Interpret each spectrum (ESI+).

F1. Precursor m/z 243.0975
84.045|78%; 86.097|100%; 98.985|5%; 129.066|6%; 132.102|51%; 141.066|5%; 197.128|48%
C10H15N2O5+; most likely C10H14N2O5 as [M+H]+. No structure assigned. A better scan would help confirm this. (p = 0.85). Elutes at 3.9 min.
Chance of each structure for C10H14N2O5 [M+H]+: NC(=O)c1ccn(C2OC(CO)C(O)C2O)c1 29% | 1-beta-ribofuranosyl-1,3-diazepinone, O=C1NC=CC=CN1C1OC(CO)C(O)C1O 18% | C=C1OC2C(O)C(CO)OC2N1C=CC(N)=O 5% | CC1=CN2C(NC1=O)OC1C(O)C(CO)OC12 3% | not listed 45%
Peaks: 84.045: C4H6NO+ | 86.097: C5H12N+ | 129.066: C5H9N2O2+ | 141.066: C6H9N2O2+

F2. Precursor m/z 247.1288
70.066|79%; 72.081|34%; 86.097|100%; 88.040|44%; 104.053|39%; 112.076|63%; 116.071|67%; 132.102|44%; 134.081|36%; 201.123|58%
[M+H]+ of C10H18N2O5; probably aspartylleucine, CC(C)CC(NC(=O)C(N)CC(=O)O)C(=O)O or a near isomer. (p = 0.73). Elutes at 3.9 min.
Chance of each structure for C10H18N2O5 [M+H]+: aspartylleucine, CC(C)CC(NC(=O)C(N)CC(=O)O)C(=O)O 22% | Asp-Ile, CCC(C)C(NC(=O)C(N)CC(=O)O)C(=O)O 16% | not listed 62%
Peaks: 70.066: C4H8N+ | 72.081: C4H10N+ | 86.097: C5H12N+ | 88.040: C3H6NO2+ | 112.076: C6H10NO+ | 116.071: C5H10NO2+ | 132.102: C6H14NO2+ | 134.081: C5H12NO3+ | 201.123: C9H17N2O3+ loss of CH2O2

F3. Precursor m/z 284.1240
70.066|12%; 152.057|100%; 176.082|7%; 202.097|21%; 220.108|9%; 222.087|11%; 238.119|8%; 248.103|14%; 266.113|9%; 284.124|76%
C12H18N3O5+; most likely C12H17N3O5 as [M+H]+. No structure assigned. A better scan would help confirm this. (p = 0.70). Elutes at 3.9 min.
Peaks: 70.066: C4H8N+ | 152.057: C4H10NO5+ | 176.082: C9H10N3O+ | 202.097: C11H12N3O+ loss of CH6O4 | 220.108: C11H14N3O2+ loss of CH2O2 + H2O | 222.087: C10H12N3O3+ loss of C2H6O2 | 238.119: C11H16N3O3+ loss of CH2O2 | 248.103: C12H14N3O3+ loss of 2 H2O | 266.113: C12H16N3O4+ loss of H2O | 284.124: C12H18N3O5+ (precursor)

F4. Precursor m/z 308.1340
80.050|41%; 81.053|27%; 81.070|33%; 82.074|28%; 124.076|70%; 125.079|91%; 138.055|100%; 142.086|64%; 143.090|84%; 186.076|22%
C12H22NO8+; most likely C12H21NO8 as [M+H]+. No structure assigned. (p = 0.76). Elutes at 3.9 min.
Peaks: 80.050: C5H6N+ | 81.070: C6H9+ | 124.076: C7H10NO+ | 138.055: C7H8NO2+ | 142.086: C7H12NO2+ | 186.076: C8H12NO4+

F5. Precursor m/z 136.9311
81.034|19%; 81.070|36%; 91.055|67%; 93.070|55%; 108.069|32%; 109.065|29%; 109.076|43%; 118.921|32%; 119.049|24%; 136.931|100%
Mass differences fit H2O to 118.921. Elutes at 3.9 min.

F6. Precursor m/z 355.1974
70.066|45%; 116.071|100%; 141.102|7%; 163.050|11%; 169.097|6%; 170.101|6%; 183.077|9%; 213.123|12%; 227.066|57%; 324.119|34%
[M+H]+ of C16H26N4O5; a weak lead is Ala-Ala-Pro-Pro, CC(N)C(=O)NC(C)C(=O)N1CCCC1C(=O)N1CCCC1C(=O)O or something close to it. (p = 0.50). Elutes at 3.9 min.
Chance of each structure for C16H26N4O5 [M+H]+: Ala-Ala-Pro-Pro, CC(N)C(=O)NC(C)C(=O)N1CCCC1C(=O)N1CCCC1C(=O)O 19% | CC(N)C(=O)N1CCCC1C(=O)NC(C)C(=O)N1CCCC1C(=O)O 9% | not listed 72%
Peaks: 70.066: C4H8N+ | 116.071: C5H10NO2+ | 141.102: C7H13N2O+ | 163.050: C8H7N2O2+ | 169.097: C8H13N2O2+ | 183.077: C8H11N2O3+ | 213.123: C10H17N2O3+ | 227.066: C9H11N2O5+

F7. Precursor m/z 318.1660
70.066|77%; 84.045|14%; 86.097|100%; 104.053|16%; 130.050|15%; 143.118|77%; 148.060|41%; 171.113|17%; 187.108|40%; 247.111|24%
[M+H]+ of C13H23N3O6; a weak lead is Leu-Gly-Glu, CC(C)CC(N)C(=O)NCC(=O)NC(CCC(=O)O)C(=O)O or something close to it. (p = 0.50). Elutes at 3.9 min.
Peaks: 70.066: C4H8N+ | 84.045: C4H6NO+ | 86.097: C5H12N+ | 130.050: C5H8NO3+ | 143.118: C7H15N2O+ | 148.060: C5H10NO4+ | 171.113: C8H15N2O2+ | 187.108: C8H15N2O3+

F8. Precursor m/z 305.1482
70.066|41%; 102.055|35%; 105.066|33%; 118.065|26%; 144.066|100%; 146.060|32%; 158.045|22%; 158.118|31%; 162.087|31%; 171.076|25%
Small ions: 171.076 C7H11N2O3+, 158.118 C8H16NO2+, 144.066 C6H10NO3+, 118.065 C8H8N+, 105.066 C3H9N2O2+, 102.055 C4H8NO2+, 70.066 C4H8N+. Elutes at 3.9 min.

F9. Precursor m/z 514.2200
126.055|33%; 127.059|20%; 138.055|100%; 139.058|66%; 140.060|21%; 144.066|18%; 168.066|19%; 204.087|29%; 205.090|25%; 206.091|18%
Small ions: 168.066 C8H10NO3+, 144.066 C6H10NO3+, 138.055 C7H8NO2+, 126.055 C6H8NO2+. Elutes at 4.0 min.

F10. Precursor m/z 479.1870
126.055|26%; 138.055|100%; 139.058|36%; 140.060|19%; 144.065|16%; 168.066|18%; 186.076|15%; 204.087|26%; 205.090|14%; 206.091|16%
[M+H-H2O]+ of C19H32N2O13; probably (NAG)(NAM)-None, CC(=O)NC1C(OC2C(CO)OC(O)C(NC(C)=O)C2OC(C)C(=O)O)OC(CO)C(O)C1O or a near isomer. Likely class: Organooxygen compounds. (p = 0.78). Elutes at 4.0 min.
Chance of each structure: (NAG)(NAM)-None, CC(=O)NC1C(OC2C(CO)OC(O)C(NC(C)=O)C2OC(C)C(=O)O)OC(CO)C(O)C1O as [M+H-H2O]+ 12% | (NAG)(anNAM)-None, CC(=O)NC1C(OC2C3COC(O3)C(NC(C)=O)C2OC(C)C(=O)O)OC(CO)C(O)C1O as [M+H]+ 4% | not listed 84%
Peaks: 126.055: C6H8NO2+ | 138.055: C7H8NO2+ | 144.065: C6H10NO3+ | 168.066: C8H10NO3+ | 186.076: C8H12NO4+ | 204.087: C8H14NO5+ | 205.090: C15H11N+•

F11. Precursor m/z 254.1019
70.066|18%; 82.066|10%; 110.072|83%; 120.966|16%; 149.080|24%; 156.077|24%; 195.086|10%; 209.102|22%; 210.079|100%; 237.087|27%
Small ions: 110.072 C5H8N3+, 82.066 C5H8N+, 70.066 C4H8N+. Elutes at 4.0 min.

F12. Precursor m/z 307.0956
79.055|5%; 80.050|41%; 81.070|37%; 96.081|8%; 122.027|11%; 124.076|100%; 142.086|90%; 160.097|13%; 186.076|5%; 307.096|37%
C11H19N2O6S+; most likely C11H18N2O6S as [M+H]+. No structure assigned. (p = 0.87). Elutes at 4.0 min.
Peaks: 79.055: C6H7+ | 80.050: C5H6N+ | 81.070: C6H9+ | 96.081: C6H10N+ | 122.027: C3H8NO2S+ | 124.076: C7H10NO+ | 142.086: C7H12NO2+ | 160.097: C7H14NO3+ | 186.076: C8H12NO4+ | 307.096: C11H19N2O6S+ (precursor)

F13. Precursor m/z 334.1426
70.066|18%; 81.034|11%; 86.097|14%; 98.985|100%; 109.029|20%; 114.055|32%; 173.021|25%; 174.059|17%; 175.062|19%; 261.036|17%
Small ions: 114.055 C5H8NO2+, 109.029 C6H5O2+, 86.097 C5H12N+, 70.066 C4H8N+. Elutes at 4.0 min.

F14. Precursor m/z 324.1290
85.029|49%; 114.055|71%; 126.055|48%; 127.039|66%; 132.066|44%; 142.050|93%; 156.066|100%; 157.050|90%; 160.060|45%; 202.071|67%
Tentative composition C12H22NO9+. (p = 0.81). Elutes at 4.0 min.
Peaks: 85.029: C4H5O2+ | 114.055: C5H8NO2+ | 126.055: C6H8NO2+ | 127.039: C6H7O3+ | 132.066: C5H10NO3+ | 142.050: C6H8NO3+ | 156.066: C7H10NO3+ | 157.050: C7H9O4+ | 160.060: C6H10NO4+ | 202.071: C8H12NO5+

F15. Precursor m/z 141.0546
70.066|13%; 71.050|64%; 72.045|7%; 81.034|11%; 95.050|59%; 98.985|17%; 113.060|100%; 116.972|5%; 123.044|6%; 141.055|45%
Mass differences fit CO to 113.060, CH2O2 to 95.050, C2H4O2 to 81.034. Small ions: 123.044 C7H7O2+, 113.060 C6H9O2+, 95.050 C6H7O+, 81.034 C5H5O+, 72.045 C3H6NO+. Elutes at 4.0 min.

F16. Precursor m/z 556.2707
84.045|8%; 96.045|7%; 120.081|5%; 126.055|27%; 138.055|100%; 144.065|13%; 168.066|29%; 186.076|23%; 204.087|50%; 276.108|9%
C22H42N3O13+; most likely C22H38N2O13 as [M+NH4]+. No structure assigned. Likely class: Organooxygen compounds. (p = 0.77). Elutes at 4.0 min.
Peaks: 84.045: C4H6NO+ | 96.045: C5H6NO+ | 120.081: C8H10N+ | 126.055: C6H8NO2+ | 138.055: C7H8NO2+ | 144.065: C6H10NO3+ | 168.066: C8H10NO3+ | 186.076: C8H12NO4+ | 204.087: C8H14NO5+ | 276.108: C11H18NO7+

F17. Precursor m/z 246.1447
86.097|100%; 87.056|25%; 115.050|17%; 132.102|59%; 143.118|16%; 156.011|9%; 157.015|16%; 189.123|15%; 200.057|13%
[M+H]+ of C10H19N3O4; a weak lead is Gly-Gly-Leu, CC(C)CC(NC(=O)CNC(=O)CN)C(=O)O or something close to it. (p = 0.60). Elutes at 4.0 min.
Chance of each structure for C10H19N3O4 [M+H]+: Gly-Gly-Leu, CC(C)CC(NC(=O)CNC(=O)CN)C(=O)O 60% | Gly-Gly-Ile, CCC(C)C(NC(=O)CNC(=O)CN)C(=O)O 4% | not listed 36%
Peaks: 86.097: C5H12N+ | 87.056: C3H7N2O+ | 115.050: C4H7N2O2+ | 132.102: C6H14NO2+ | 143.118: C7H15N2O+ | 189.123: C8H17N2O3+ loss of C2H3NO

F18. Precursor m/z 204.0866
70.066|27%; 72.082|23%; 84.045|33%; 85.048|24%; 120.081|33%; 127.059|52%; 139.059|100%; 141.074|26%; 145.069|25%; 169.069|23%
Composition C8H14NO5+; not identified further. A better scan would help confirm this. Some main peaks are unassigned, so the spectrum may be mixed. Elutes at 4.0 min.

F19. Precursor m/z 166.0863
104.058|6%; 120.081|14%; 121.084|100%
Composition C9H12NO2+; not identified further. Possibly formed in the source. Some main peaks are unassigned, so the spectrum may be mixed. Elutes at 4.0 min.

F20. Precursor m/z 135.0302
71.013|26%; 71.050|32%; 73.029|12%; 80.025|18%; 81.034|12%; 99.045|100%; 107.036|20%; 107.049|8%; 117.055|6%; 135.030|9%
Tentative composition C5H3N4O+. Another ion of the same compound would help confirm this. Some main peaks are unassigned, so the spectrum may be mixed. Elutes at 4.1 min.

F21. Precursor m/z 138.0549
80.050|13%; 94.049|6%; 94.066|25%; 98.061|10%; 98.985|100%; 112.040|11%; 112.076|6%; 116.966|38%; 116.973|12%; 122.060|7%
Composition C7H8NO2+; not identified further. Some main peaks are unassigned, so the spectrum may be mixed. Elutes at 4.1 min.

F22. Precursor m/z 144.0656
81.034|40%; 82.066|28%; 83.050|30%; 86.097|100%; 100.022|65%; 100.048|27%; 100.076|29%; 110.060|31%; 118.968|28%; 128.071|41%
Composition C6H10NO3+; not identified further. Elutes at 4.1 min.

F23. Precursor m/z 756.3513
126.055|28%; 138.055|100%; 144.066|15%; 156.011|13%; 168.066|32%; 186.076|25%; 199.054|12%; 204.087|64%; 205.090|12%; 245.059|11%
Small ions: 168.066 C8H10NO3+, 144.066 C6H10NO3+, 138.055 C7H8NO2+, 126.055 C6H8NO2+. Elutes at 4.1 min.

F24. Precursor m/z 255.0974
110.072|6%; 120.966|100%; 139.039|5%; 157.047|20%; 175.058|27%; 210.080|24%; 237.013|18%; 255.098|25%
Small ions: 139.039 C7H7O3+, 110.072 C5H8N3+. Elutes at 4.2 min.

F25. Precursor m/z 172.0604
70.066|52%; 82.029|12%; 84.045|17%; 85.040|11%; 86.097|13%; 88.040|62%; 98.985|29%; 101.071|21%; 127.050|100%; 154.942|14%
Tentative composition C7H10NO4+. Some main peaks are unassigned, so the spectrum may be mixed. Elutes at 4.2 min.

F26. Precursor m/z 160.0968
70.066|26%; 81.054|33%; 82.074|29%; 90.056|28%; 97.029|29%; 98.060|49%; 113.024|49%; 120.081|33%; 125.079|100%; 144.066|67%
C7H14NO3+; most likely C7H13NO3 as [M+H]+. No structure assigned. Elutes at 4.2 min.

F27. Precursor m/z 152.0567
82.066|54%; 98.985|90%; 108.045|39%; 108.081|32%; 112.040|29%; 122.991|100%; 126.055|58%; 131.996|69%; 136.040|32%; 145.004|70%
Composition C5H6N5O+; not identified further. A better scan would help confirm this. Some main peaks are unassigned, so the spectrum may be mixed. Elutes at 4.2 min.

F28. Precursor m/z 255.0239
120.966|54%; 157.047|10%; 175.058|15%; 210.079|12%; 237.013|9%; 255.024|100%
C5H13NaO8P+; most likely C5H13O8P as [M+Na]+. No structure assigned. Elutes at 4.2 min.

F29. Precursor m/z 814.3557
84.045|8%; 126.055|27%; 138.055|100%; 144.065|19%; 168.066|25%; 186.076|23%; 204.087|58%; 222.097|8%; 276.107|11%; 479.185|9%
Small ions: 168.066 C8H10NO3+, 144.065 C6H10NO3+, 138.055 C7H8NO2+, 126.055 C6H8NO2+, 84.045 C4H6NO+. Elutes at 4.2 min.

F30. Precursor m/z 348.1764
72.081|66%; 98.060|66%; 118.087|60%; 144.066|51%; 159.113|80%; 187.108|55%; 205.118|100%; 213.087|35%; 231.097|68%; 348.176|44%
[M+H]+ of C14H25N3O7; a weak lead is CC(C)C(NC(=O)C(CO)NC(=O)CCCC(N)C(=O)O)C(=O)O or something close to it. (p = 0.55). Elutes at 4.3 min.
Chance of each structure for C14H25N3O7 [M+H]+: CC(C)C(NC(=O)C(CO)NC(=O)CCCC(N)C(=O)O)C(=O)O 55% | CCCC(NC(=O)C(CO)NC(=O)CCCC(N)C(=O)O)C(=O)O 6% | not listed 39%
Peaks: 72.081: C4H10N+ | 98.060: C5H8NO+ | 118.087: C5H12NO2+ | 144.066: C6H10NO3+ | 159.113: C7H15N2O2+ | 187.108: C8H15N2O3+ | 205.118: C8H17N2O4+ | 213.087: C9H13N2O4+ | 231.097: C9H15N2O5+ | 348.176: C14H26N3O7+ (precursor)

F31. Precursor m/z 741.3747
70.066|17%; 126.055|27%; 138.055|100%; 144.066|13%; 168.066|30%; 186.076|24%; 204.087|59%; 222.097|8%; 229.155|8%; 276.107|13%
Small ions: 168.066 C8H10NO3+, 144.066 C6H10NO3+, 138.055 C7H8NO2+, 126.055 C6H8NO2+. Elutes at 4.3 min.

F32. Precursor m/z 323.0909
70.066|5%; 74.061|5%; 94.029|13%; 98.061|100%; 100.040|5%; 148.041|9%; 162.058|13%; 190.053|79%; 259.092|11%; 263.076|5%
C11H19N2O7S+; most likely C11H18N2O7S as [M+H]+. No structure assigned. (p = 0.89). Elutes at 4.3 min.
Chance of each structure for C11H18N2O7S [M+H]+: CC(=O)NC(CCS(C)=O)C(=O)NC(CC(=O)O)C(=O)O (in silico) 16% | not listed 84%
Peaks: 70.066: C4H8N+ | 74.061: C3H8NO+ | 94.029: C5H4NO+ | 98.061: C5H8NO+ | 100.040: C4H6NO2+ | 162.058: C6H12NO2S+ | 190.053: C7H12NO3S+

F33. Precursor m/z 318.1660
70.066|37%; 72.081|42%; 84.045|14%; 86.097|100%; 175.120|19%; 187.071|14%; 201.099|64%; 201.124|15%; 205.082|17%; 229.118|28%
C13H24N3O6+; most likely C13H23N3O6 as [M+H]+. No structure assigned. A better scan would help confirm this. (p = 0.91). Elutes at 4.3 min.
Peaks: 70.066: C4H8N+ | 72.081: C4H10N+ | 84.045: C4H6NO+ | 86.097: C5H12N+ | 187.071: C7H11N2O4+ | 201.124: C9H17N2O3+ | 205.082: C7H13N2O5+ | 229.118: C10H17N2O4+ loss of C3H7NO2

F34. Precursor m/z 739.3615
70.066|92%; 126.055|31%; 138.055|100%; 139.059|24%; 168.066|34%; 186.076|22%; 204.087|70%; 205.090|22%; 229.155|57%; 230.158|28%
Small ions: 168.066 C8H10NO3+, 138.055 C7H8NO2+, 126.055 C6H8NO2+. Elutes at 4.4 min.

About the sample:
Source: Streptomyces clavuligerus
Mass spectrometer: Q Exactive
Study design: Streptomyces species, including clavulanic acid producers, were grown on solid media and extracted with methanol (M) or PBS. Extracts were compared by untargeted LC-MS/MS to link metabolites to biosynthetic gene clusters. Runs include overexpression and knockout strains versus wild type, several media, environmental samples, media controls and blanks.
Genotype: nocE overexpression
Extract: methanol
Dataset: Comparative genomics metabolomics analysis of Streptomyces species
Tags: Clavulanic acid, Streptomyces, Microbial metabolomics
